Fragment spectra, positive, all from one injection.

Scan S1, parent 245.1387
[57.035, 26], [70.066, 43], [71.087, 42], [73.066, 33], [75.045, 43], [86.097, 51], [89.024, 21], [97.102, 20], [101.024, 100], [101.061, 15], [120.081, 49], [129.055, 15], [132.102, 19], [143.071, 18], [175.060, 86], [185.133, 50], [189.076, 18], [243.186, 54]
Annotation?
Neutral losses: C4H8 to 189.076. Low-mass fragments fit 143.071 C7H11O3+, 129.055 C6H9O3+, 120.081 C8H10N+, 101.061 C5H9O2+, 101.024 C4H5O3+, 97.102 C7H13+, 89.024 C3H5O3+, 86.097 C5H12N+, 75.045 C3H7O2+. Elutes at 6.4 min.

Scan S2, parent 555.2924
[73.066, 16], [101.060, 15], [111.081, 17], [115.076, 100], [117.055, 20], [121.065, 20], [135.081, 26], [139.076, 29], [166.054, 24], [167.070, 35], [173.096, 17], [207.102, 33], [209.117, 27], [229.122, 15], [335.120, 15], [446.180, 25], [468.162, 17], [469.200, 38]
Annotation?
Low-mass fragments fit 135.081 C9H11O+, 121.065 C8H9O+, 117.055 C5H9O3+, 115.076 C6H11O2+, 111.081 C7H11O+, 101.060 C5H9O2+. Elutes at 6.4 min.

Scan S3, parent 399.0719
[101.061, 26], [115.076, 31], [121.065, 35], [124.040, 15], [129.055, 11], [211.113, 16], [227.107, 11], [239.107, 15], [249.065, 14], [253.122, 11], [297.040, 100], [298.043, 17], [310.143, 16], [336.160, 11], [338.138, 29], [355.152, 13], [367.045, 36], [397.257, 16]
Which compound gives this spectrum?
Low-mass fragments fit 129.055 C6H9O3+, 124.040 C6H6NO2+, 121.065 C8H9O+, 115.076 C6H11O2+, 101.061 C5H9O2+. Elutes at 6.4 min.

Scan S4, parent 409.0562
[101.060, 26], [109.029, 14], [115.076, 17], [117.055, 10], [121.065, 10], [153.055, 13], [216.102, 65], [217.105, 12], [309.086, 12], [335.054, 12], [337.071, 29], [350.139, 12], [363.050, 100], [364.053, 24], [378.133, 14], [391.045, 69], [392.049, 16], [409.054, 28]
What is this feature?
Best ion formula, uncertain: C21H13O9+. This scan alone may not settle the call. Elutes at 6.3 min.

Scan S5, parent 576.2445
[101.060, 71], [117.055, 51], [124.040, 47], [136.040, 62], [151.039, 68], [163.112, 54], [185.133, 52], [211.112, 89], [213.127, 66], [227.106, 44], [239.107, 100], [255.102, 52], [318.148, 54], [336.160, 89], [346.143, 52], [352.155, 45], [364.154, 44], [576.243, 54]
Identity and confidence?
Low-mass fragments fit 124.040 C6H6NO2+, 117.055 C5H9O3+, 101.060 C5H9O2+. Formula candidates: C29H38NO11+ (91% of fragment height). Elutes at 6.3 min.

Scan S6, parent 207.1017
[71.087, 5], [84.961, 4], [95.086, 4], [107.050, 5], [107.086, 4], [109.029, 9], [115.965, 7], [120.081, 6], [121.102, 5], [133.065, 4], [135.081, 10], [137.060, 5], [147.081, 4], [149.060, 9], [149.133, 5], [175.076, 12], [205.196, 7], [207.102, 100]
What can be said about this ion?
Neutral losses: CH4O to 175.076, C2H4O2 to 147.081, C3H2O3 to 121.102. Low-mass fragments fit 135.081 C9H11O+, 121.102 C9H13+, 109.029 C6H5O2+, 107.086 C8H11+, 107.050 C7H7O+, 95.086 C7H11+. Formula candidates: C12H15O3+ (66% of fragment height). Elutes at 6.3 min.

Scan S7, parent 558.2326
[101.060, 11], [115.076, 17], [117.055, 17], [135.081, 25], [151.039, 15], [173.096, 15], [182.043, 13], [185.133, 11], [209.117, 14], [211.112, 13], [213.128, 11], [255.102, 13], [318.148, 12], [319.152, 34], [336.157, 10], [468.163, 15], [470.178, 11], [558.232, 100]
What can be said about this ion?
Low-mass fragments fit 135.081 C9H11O+, 117.055 C5H9O3+, 115.076 C6H11O2+, 101.060 C5H9O2+. Elutes at 6.3 min.

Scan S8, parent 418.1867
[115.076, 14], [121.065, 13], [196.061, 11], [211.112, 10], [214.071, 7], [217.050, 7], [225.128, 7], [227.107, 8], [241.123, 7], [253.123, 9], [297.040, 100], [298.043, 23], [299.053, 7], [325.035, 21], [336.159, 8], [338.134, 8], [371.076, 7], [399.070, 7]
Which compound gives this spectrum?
Low-mass fragments fit 121.065 C8H9O+, 115.076 C6H11O2+. Formula candidates: C22H28NO7+ (56% of fragment height). Elutes at 6.4 min.

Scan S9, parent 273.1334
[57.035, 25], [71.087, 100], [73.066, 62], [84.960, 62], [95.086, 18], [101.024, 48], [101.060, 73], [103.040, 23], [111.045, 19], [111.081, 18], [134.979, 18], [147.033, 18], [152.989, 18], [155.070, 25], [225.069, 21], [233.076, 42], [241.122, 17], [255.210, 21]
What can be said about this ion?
Neutral losses: C6H10O5 to 111.081. Low-mass fragments fit 111.081 C7H11O+, 111.045 C6H7O2+, 103.040 C4H7O3+, 101.060 C5H9O2+, 101.024 C4H5O3+, 95.086 C7H11+, 73.066 C4H9O+. Elutes at 6.3 min.

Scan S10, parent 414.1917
[157.101, 14] [C12H13+], [185.096, 17] [C13H13O+], [185.133, 24] [C14H17+], [211.112, 46] [C15H15O+], [213.127, 15] [C15H17O+], [239.107, 54] [C16H15O2+], [240.113, 16], [241.122, 14], [263.106, 13], [271.134, 15] [C17H19O3+], [318.149, 16] [C21H20NO2+ loss of C2H8O4], [334.144, 19] [C21H20NO3+ loss of C2H8O3], [336.160, 100] [C21H22NO3+ loss of C2H6O3], [337.167, 21] [C18H25O6+ loss of C5H3N], [352.156, 14] [C21H22NO4+ loss of C2H6O2], [354.170, 49] [C21H24NO4+ loss of C2H4O2], [364.154, 32] [C22H22NO4+ loss of CH6O2], [382.165, 37] [C22H24NO5+ loss of CH4O]
What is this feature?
Ion C23H28NO6+, likely [M+H]+ of C23H27NO6; structure open. Estimated probability 0.87. Elutes at 6.4 min.

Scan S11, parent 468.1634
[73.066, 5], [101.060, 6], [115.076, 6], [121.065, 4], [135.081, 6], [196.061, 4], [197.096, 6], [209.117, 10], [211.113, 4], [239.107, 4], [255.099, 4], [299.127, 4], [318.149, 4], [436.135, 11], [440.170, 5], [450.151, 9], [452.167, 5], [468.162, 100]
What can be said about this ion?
Neutral losses: CO to 440.170. Low-mass fragments fit 135.081 C9H11O+, 121.065 C8H9O+, 115.076 C6H11O2+, 101.060 C5H9O2+. Elutes at 6.3 min.

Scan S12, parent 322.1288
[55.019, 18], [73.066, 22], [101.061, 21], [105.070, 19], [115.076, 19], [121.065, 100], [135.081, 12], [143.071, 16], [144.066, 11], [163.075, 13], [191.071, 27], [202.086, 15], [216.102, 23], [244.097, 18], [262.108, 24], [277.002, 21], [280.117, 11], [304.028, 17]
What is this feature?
Formula candidates: C16H20NO6+ (76% of fragment height). If C16H20NO6+: fragments: 262.108 C14H16NO4+, 244.097 C14H14NO3+, 216.102 C13H14NO2+, 202.086 C12H12NO2+, 191.071 C11H11O3+, 163.075 C10H11O2+, 144.066 C6H10NO3+, 143.071 C7H11O3+, 135.081 C9H11O+, 121.065 C8H9O+, 115.076 C6H11O2+, 105.070 C8H9+, 101.061 C5H9O2+, 73.066 C4H9O+, 55.019 C3H3O+. Elutes at 6.3 min.

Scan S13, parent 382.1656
[73.066, 42] [C4H9O+], [101.060, 100] [C5H9O2+], [115.076, 41] [C6H11O2+], [117.055, 15] [C5H9O3+], [129.055, 16] [C6H9O3+], [185.097, 16] [C13H13O+], [185.133, 43] [C14H17+], [211.112, 35] [C15H15O+], [213.128, 20] [C15H17O+], [227.053, 24], [239.107, 44] [C16H15O2+], [240.113, 16], [253.123, 15] [C17H17O2+], [304.133, 27] [C20H18NO2+ loss of C2H6O3], [322.144, 34] [C20H20NO3+ loss of C2H4O2], [336.160, 26] [C21H22NO3+ loss of CH2O2], [353.066, 33], [382.165, 19] [precursor]
Annotation?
Best ion formula, uncertain: C22H24NO5+. May be an in-source fragment. Estimated probability 0.80. Elutes at 6.3 min.

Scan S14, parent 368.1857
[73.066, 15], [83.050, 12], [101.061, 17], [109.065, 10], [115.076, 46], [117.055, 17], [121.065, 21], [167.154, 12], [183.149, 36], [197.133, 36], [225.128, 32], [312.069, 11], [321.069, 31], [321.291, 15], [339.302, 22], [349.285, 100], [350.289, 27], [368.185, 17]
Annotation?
Low-mass fragments fit 121.065 C8H9O+, 117.055 C5H9O3+, 115.076 C6H11O2+, 109.065 C7H9O+, 101.061 C5H9O2+, 83.050 C5H7O+, 73.066 C4H9O+. Elutes at 6.3 min.

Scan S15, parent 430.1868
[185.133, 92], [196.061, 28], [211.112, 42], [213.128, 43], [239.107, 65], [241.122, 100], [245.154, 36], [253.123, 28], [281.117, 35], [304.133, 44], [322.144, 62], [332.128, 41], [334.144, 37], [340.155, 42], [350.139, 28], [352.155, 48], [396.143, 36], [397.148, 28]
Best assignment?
Reads as calcium adduct ion (CaC17H32N3O7+). Estimated probability 0.63. Elutes at 6.4 min.

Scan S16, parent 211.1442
[70.066, 18] [C4H8N+], [71.050, 5] [C4H7O+], [73.066, 7] [C4H9O+], [83.050, 10] [C5H7O+], [86.097, 40] [C5H12N+], [98.061, 7] [C5H8NO+], [99.045, 22] [C5H7O2+], [107.086, 6] [C8H11+], [109.029, 11] [C6H5O2+], [109.102, 5] [C8H13+], [125.097, 8] [C8H13O+ loss of C3H6N2O], [135.081, 7] [C9H11O+ loss of C2H8N2O], [151.076, 4] [C9H11O2+ loss of C2H8N2], [153.018, 4], [153.091, 8] [C9H13O2+ loss of C2H6N2], [171.102, 26], [183.150, 7] [C10H19N2O+ loss of CO], [211.144, 100] [precursor]
What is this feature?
Best ion formula, uncertain: C11H19N2O2+. Class: Carboxylic acids and derivatives. Estimated probability 0.87. Elutes at 6.3 min.

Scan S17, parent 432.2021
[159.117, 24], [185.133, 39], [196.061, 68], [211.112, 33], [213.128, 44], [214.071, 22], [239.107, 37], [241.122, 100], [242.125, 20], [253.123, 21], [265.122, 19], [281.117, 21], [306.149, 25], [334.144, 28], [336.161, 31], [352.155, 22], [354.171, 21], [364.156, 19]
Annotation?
Reads as calcium adduct ion (CaC17H34N3O7+). Estimated probability 0.66. Elutes at 6.3 min.

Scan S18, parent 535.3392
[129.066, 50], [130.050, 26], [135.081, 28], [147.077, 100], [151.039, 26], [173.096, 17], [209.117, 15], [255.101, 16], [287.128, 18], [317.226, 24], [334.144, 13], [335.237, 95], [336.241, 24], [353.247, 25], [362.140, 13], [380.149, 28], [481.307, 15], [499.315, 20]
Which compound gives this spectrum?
Low-mass fragments fit 147.077 C5H11N2O3+, 135.081 C9H11O+, 130.050 C5H8NO3+, 129.066 C5H9N2O2+. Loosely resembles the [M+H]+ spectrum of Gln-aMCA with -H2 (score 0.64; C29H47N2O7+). Elutes at 6.4 min.

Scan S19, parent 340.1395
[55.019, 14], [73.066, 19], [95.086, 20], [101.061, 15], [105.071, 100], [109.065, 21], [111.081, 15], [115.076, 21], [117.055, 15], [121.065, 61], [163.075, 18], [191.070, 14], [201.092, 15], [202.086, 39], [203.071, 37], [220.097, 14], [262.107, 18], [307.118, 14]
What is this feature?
Formula candidates: C16H22NO7+ (91% of fragment height). If C16H22NO7+: main product ions: 262.107 C14H16NO4+, 220.097 C12H14NO3+, 203.071 C12H11O3+, 202.086 C12H12NO2+, 201.092 C13H13O2+, 191.070 C11H11O3+, 163.075 C10H11O2+, 121.065 C8H9O+, 117.055 C5H9O3+, 115.076 C6H11O2+, 111.081 C7H11O+, 109.065 C7H9O+, 105.071 C8H9+, 101.061 C5H9O2+, 95.086 C7H11+, 73.066 C4H9O+, 55.019 C3H3O+. Elutes at 6.3 min.

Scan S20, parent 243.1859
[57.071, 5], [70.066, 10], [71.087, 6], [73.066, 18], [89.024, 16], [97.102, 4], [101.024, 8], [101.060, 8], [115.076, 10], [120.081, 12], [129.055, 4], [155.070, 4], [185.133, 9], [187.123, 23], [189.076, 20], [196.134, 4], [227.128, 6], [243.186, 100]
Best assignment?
Neutral losses: C4H8 to 187.123. Low-mass fragments fit 120.081 C8H10N+, 97.102 C7H13+. Elutes at 6.3 min.

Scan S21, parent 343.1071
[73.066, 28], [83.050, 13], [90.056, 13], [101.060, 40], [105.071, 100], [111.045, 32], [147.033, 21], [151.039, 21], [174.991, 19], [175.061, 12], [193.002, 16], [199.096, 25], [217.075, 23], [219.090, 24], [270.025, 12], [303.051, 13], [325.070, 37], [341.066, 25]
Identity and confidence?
Low-mass fragments fit 111.045 C6H7O2+, 105.071 C8H9+, 101.060 C5H9O2+, 90.056 C3H8NO2+, 83.050 C5H7O+, 73.066 C4H9O+. Elutes at 6.3 min.

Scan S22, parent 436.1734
[60.045, 4] [C2H6NO+], [73.066, 3] [C4H9O+], [101.061, 6] [C5H9O2+], [105.070, 3] [C8H9+], [115.076, 6] [C6H11O2+], [117.055, 7] [C5H9O3+], [120.081, 5] [C8H10N+], [121.065, 3] [C8H9O+], [135.081, 4] [C9H11O+], [143.071, 3] [C7H11O3+], [209.117, 3] [C12H17O3+], [213.128, 3] [C15H17O+], [243.102, 3] [C15H15O3+], [294.121, 3], [317.066, 11], [318.149, 5] [C21H20NO2+], [344.128, 4], [436.173, 100] [precursor]
Annotation?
Ion C23H27NNaO6+, likely [M+Na]+ of C23H27NO6; structure open. Another ion of the same compound would help confirm this. Estimated probability 0.80. Elutes at 6.3 min.

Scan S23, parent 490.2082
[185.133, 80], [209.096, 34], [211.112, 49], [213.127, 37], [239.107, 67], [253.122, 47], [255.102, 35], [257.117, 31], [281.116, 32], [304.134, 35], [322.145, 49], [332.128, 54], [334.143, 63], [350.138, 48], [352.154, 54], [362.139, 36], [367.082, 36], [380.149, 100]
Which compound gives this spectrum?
Reads as calcium adduct ion (CaC16H39N4O8Cl+). Estimated probability 0.59. Elutes at 6.4 min.

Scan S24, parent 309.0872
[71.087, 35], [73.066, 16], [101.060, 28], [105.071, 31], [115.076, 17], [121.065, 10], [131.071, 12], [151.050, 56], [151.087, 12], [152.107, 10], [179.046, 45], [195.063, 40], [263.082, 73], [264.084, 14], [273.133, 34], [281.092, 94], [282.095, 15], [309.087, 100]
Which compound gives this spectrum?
Best ion formula, uncertain: C17H13N2O4+. Elutes at 6.3 min.

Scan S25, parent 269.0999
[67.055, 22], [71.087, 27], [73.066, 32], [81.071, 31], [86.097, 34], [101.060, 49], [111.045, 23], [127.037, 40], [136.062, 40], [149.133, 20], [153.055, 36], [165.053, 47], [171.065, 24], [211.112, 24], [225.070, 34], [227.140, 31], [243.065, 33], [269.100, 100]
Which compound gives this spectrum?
Low-mass fragments fit 136.062 C5H6N5+, 111.045 C6H7O2+, 101.060 C5H9O2+, 86.097 C5H12N+, 81.071 C6H9+. Elutes at 6.4 min.

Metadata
Species: Fusarium fujikuroi
MS platform: Q Exactive
This injection: material: culture extract; medium: low-nitrogen ICI medium (6 mM NH4NO3); treatment: conditioned medium of R. solanacearum ΔrmyA mutant (no ralsolamycin)
Title: Fusarium
